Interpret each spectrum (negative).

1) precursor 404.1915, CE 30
59.014[9.08](C2H3O2-) 74.025[39.84](C2H4NO2-) 80.965[3.38] 89.024[5.03](C3H5O3-) 101.024[4.14](C4H5O3-) 113.024[3.22](C5H5O3-) 124.007[9.37] 162.839[4.77] 197.118[9.94](C11H17O3-) 198.121[9.28] 224.101[2.66] 224.128[14.92](C12H18NO3-) 241.108[10.08](C12H17O5-) 242.112[11.68] 283.119[3.88](C14H19O6-) 284.122[9.59] 344.144[4.40] 404.191[100.00](C18H30NO9- precursor)
What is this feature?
Best ion formula, uncertain: C18H30NO9-. (p = 0.67). Observed at 3.6 min.

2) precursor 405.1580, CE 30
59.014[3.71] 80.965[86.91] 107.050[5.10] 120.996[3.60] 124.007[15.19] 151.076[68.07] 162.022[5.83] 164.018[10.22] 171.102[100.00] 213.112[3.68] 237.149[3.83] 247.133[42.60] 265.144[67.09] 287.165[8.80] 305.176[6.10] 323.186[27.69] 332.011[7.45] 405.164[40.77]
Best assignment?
Low-mass fragments fit 171.102 C9H15O3-, 151.076 C9H11O2-, 107.050 C7H7O-. Ranked ion formulas (unconfirmed): C18H29O8S- (score 0.47, explains 71%). Observed at 3.6 min.

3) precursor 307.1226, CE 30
59.014[20.89](C2H3O2-) 71.014[8.58](C3H3O2-) 79.957[24.04] 80.965[5.73](HO3S-) 89.024[29.15](C3H5O3-) 96.960[4.77](HO4S-) 101.024[17.87](C4H5O3-) 113.024[10.10](C5H5O3-) 119.035[20.93](C4H7O4-) 127.076[6.19](C7H11O2-) 141.092[2.08] 145.087[100.00](C7H13O3-) 179.056[4.19](C6H11O6-) 187.097[5.80](C9H15O4-)
Annotation?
Best ion formula, uncertain: C13H23O6S-. A better scan would help confirm this. (p = 0.90) The spectrum may be mixed. Observed at 3.6 min.

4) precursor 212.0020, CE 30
50.050[2.09] 74.024[2.14] 79.957[35.03] 80.965[35.23](HO3S-) 82.030[1.75](C4H4NO-) 98.025[3.38](C4H4NO2-) 111.032[2.93] 132.045[19.74](C8H6NO- (SO3 lost)) 140.072[3.83] 143.813[1.89] 168.103[10.49] 212.002[100.00](C8H6NO4S- precursor)
Identity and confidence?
Tentatively Indoxyl sulfate, O=S(=O)(O)Oc1c[nH]c2ccccc12 (C8H7NO4S, [M-H]-). Class: Organic sulfuric acids and derivatives. (p = 0.63). Observed at 3.6 min.
Candidates for C8H7NO4S [M-H]-, with the chance of each: Indoxyl sulfate, O=S(=O)(O)Oc1c[nH]c2ccccc12 0.63 | O=S(=O)(O)Oc1ccc2[nH]ccc2c1 (in silico) 0.03 | other 0.34

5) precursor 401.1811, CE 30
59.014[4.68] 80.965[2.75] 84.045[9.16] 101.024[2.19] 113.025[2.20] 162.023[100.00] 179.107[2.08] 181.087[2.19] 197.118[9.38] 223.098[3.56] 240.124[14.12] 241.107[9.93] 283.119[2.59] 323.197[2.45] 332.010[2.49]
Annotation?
Composition C19H29O9-; not identified further. A better scan would help confirm this. Some main peaks are unassigned, so the spectrum may be mixed. Observed at 3.6 min.

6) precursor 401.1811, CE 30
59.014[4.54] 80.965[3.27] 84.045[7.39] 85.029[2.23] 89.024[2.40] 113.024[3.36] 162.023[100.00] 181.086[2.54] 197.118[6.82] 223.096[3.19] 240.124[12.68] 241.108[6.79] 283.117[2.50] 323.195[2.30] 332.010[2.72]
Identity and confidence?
Composition C19H29O9-; not identified further. A better scan would help confirm this. Some main peaks are unassigned, so the spectrum may be mixed. Observed at 3.6 min.

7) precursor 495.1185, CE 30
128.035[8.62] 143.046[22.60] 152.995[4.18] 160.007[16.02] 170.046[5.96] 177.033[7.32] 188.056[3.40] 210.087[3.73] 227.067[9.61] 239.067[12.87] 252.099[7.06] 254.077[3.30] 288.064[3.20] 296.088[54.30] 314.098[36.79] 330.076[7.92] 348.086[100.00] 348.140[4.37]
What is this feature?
Low-mass fragments fit 170.046 C7H8NO4-, 143.046 C5H7N2O3-, 128.035 C5H6NO3-. Observed at 3.6 min.

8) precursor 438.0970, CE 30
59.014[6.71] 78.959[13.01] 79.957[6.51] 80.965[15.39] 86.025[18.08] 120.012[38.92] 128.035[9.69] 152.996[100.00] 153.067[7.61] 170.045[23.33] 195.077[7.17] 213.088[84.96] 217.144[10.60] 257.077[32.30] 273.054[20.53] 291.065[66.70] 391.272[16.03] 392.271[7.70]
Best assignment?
Low-mass fragments fit 170.045 C7H8NO4-, 153.067 C7H9N2O2-, 128.035 C5H6NO3-, 86.025 C3H4NO2-, 59.014 C2H3O2-. Observed at 3.6 min.

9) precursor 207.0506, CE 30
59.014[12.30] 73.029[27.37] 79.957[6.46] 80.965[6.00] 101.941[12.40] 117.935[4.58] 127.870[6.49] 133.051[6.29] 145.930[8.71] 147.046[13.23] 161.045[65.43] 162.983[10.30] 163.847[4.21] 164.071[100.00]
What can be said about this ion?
Composition C7H11O7-; not identified further. Some main peaks are unassigned, so the spectrum may be mixed. Observed at 3.6 min.

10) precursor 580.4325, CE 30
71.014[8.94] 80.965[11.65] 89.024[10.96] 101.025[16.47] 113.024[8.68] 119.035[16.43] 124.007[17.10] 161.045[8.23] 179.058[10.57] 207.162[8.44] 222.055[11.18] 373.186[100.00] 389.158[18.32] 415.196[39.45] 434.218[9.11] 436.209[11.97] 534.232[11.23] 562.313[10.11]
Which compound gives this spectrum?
Low-mass fragments fit 161.045 C6H9O5-, 113.024 C5H5O3-, 89.024 C3H5O3-, 71.014 C3H3O2-. Observed at 3.7 min.

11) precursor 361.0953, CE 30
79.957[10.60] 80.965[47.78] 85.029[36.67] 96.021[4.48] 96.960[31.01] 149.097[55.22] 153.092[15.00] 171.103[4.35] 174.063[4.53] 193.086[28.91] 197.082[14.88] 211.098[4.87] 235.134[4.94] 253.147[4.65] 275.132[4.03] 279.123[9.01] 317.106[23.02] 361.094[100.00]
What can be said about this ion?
Neutral losses: CO2 to 317.106. Ranked ion formulas (unconfirmed): C15H21O8S- (score 0.89, explains 85%). Top candidate: [M-H]- of C15H22O8S. If C15H21O8S-: fragment formulas: 317.106 C14H21O6S-, 279.123 C15H19O5-, 235.134 C14H19O3-, 211.098 C11H15O4-, 197.082 C10H13O4-, 193.086 C11H13O3-, 171.103 C9H15O3-, 153.092 C9H13O2-, 149.097 C10H13O-, 96.960 HO4S-, 85.029 C4H5O2-, 80.965 HO3S-. Observed at 3.7 min.

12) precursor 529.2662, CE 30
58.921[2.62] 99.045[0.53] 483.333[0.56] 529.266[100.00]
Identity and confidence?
Best ion formula, uncertain: C26H41O11-. Another ion of the same compound would help confirm this. Observed at 3.7 min.

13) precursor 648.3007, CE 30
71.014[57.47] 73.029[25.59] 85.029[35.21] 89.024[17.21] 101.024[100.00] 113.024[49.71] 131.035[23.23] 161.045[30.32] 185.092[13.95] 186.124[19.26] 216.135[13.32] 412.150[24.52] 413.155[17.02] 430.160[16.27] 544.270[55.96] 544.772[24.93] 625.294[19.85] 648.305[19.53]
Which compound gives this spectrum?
Low-mass fragments fit 161.045 C6H9O5-, 131.035 C5H7O4-, 113.024 C5H5O3-, 101.024 C4H5O3-, 89.024 C3H5O3-, 85.029 C4H5O2-, 73.029 C3H5O2-, 71.014 C3H3O2-. Commonly read as 161.045 (hexose fragment), 113.024 (hexuronic acid or hexose fragment), 89.024 (lactate), though other structures fit. Observed at 3.7 min.

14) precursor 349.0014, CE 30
80.965[2.64] 269.045[100.00](C15H9O5- (SO3 lost)) 270.048[9.92] 271.051[43.95] 306.136[2.20]
Best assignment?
C15H9O8S-; most likely C15H10O8S as [M-H]-. No structure assigned. (p = 0.85). Observed at 3.7 min.

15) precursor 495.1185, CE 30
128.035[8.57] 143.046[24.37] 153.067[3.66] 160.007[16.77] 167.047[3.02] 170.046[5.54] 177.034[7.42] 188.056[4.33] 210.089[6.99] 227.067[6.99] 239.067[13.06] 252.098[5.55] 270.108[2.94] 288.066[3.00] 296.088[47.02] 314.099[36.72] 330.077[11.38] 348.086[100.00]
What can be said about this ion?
Low-mass fragments fit 170.046 C7H8NO4-, 143.046 C5H7N2O3-, 128.035 C5H6NO3-. Ranked ion formulas (unconfirmed): C20H23N4O9S- (score 0.15, explains 97%). Observed at 3.7 min.

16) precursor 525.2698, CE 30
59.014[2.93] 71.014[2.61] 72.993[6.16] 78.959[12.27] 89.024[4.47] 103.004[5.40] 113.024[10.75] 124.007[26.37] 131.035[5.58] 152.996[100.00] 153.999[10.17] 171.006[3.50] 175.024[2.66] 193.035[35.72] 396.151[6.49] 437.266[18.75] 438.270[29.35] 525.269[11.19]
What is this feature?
Low-mass fragments fit 131.035 C5H7O4-, 113.024 C5H5O3-, 103.004 C3H3O4-, 72.993 C2HO3-. The spectrum may be mixed. Observed at 3.7 min.

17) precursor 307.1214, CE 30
59.014[2.66](C2H3O2-) 71.014[23.21](C3H3O2-) 79.957[27.78] 80.965[19.06](HO3S-) 82.961[11.40] 96.960[2.02](HO4S-) 125.097[3.03](C8H13O-) 134.073[1.81] 134.975[15.60](C3H3O4S-) 145.087[1.56](C7H13O3-) 205.124[1.76](C13H17O2-) 215.129[1.79] 223.133[18.74](C13H19O3- (H4O3S lost)) 224.139[2.02] 225.113[12.35](C12H17O4- (CH6O2S lost)) 225.140[5.80] 227.129[3.99](C12H19O4- (CH4O2S lost)) 307.122[100.00](C13H23O6S- precursor)
What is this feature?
C13H23O6S-; most likely C13H24O6S as [M-H]-. No structure assigned. A better scan would help confirm this. (p = 0.71) The spectrum may be mixed. Observed at 3.7 min.

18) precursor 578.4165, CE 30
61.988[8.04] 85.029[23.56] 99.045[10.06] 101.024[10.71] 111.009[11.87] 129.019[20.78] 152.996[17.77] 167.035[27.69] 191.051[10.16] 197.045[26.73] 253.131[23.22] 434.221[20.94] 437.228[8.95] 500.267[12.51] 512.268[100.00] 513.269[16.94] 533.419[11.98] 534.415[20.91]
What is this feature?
Low-mass fragments fit 129.019 C5H5O4-, 111.009 C5H3O3-, 101.024 C4H5O3-, 99.045 C5H7O2-, 85.029 C4H5O2-. Observed at 3.7 min.

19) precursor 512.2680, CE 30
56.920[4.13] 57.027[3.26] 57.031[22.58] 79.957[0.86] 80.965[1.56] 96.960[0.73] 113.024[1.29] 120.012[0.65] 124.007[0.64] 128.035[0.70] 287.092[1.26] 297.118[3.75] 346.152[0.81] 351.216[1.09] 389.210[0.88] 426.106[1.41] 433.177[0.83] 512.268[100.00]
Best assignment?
Best ion formula, uncertain: C26H42NO7S-. This spectrum alone may not be enough to confirm it. Observed at 3.7 min.

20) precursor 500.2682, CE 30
59.014[0.67](C2H3O2-) 80.965[0.58](HO3S-) 89.024[1.03](C3H5O3-) 99.009[0.70](C4H3O3-) 101.025[0.59](C4H5O3-) 113.024[0.68](C5H5O3-) 149.046[1.00](C5H9O5-) 161.045[0.53](C6H9O5-) 191.056[0.72](C7H11O6-) 287.093[0.67] 437.169[0.51] 500.268[100.00](C25H42NO7S- precursor)
Best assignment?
Best ion formula, uncertain: C25H42NO7S-. A better scan would help confirm this. (p = 0.73). Observed at 3.8 min.

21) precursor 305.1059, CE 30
79.957[2.98] 80.965[88.09](HO3S-) 81.964[3.57] 82.961[2.68] 96.960[2.39] 206.126[4.79] 223.134[28.93](C13H19O3- (H2O3S lost)) 224.137[100.00]
Annotation?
Best ion formula, uncertain: C13H21O6S-. (p = 0.51). Observed at 3.8 min.

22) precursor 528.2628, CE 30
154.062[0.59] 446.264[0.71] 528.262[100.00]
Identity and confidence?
Best ion formula, uncertain: C26H42NO8S-. A better scan would help confirm this. Observed at 3.8 min.

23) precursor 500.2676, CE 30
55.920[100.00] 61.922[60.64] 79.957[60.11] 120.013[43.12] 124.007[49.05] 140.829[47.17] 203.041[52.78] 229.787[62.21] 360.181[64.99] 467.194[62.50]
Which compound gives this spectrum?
Best ion formula, uncertain: C25H42NO7S-. A better scan would help confirm this. Some main peaks are unassigned, so the spectrum may be mixed. Observed at 3.8 min.

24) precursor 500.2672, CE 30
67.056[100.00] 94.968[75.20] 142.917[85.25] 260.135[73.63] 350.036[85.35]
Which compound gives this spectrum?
Best ion formula, uncertain: C25H42NO7S-. A better scan would help confirm this. Observed at 3.8 min.

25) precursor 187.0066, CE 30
79.957[16.44] 80.965[5.26](HO3S-) 107.050[45.68](C7H7O- from *Oc1ccc(C)cc1) 116.050[1.04] 125.097[4.57] 141.868[4.23] 187.007[100.00](C7H7O4S- precursor)
Which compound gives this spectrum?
Likely p-Cresol sulfate, Cc1ccc(OS(=O)(=O)O)cc1 (C7H8O4S, [M-H]-). Class: Organic sulfuric acids and derivatives. (p = 0.73). Observed at 3.8 min.
Candidates for C7H8O4S [M-H]-, with the chance of each: p-Cresol sulfate, Cc1ccc(OS(=O)(=O)O)cc1 0.73 | o-cresol sulfate, Cc1ccccc1OS(=O)(=O)O 0.05 | other 0.22

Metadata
Species: Mus musculus
Mass spectrometer: Thermo Orbitrap Exploris 120
Preparation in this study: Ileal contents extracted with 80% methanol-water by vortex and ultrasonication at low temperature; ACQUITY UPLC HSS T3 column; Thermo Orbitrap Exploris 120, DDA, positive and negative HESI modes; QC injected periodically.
Run details: dose: 24 mg/kg; time: 8 weeks; strain: C57BL/6J; treatment: sodium fluoride (gavage); extract: 80% methanol-water; material: ileal contents
Title: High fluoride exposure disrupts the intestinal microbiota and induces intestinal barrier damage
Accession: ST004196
